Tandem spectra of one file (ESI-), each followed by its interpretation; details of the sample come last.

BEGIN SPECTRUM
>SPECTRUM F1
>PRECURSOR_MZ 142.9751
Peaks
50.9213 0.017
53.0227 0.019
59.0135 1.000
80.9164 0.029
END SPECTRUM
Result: Best ion formula, uncertain: C2H4ClO5-. This ion alone may not settle the call. (p = 0.69) The spectrum may be mixed. Retention time: 21.5 min. Collision energy 35.

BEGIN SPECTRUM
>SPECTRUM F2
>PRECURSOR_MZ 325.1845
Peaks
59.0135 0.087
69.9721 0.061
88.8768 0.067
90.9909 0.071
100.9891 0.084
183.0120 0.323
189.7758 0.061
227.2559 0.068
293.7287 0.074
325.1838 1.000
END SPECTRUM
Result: Ion formula C18H29O3S-; adduct and structure open. A better scan would help confirm this. Retention time: 21.5 min. Collision energy 35.

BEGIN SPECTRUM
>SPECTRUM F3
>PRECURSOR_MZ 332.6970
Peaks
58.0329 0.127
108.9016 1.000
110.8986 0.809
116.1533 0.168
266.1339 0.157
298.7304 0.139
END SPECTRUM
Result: Reads as inorganic or metal-containing ion. (p = 0.65). Retention time: 21.5 min. Collision energy 35.

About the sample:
Organism: Vibrio cholerae
Acquired on: Thermo Fusion Orbitrap
Study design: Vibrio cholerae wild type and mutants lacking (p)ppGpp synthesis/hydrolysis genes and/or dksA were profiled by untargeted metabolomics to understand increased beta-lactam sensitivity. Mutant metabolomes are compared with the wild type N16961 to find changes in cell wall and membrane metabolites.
Strain: N16961 background
Method: hilic neg
Material: bacterial cells
Run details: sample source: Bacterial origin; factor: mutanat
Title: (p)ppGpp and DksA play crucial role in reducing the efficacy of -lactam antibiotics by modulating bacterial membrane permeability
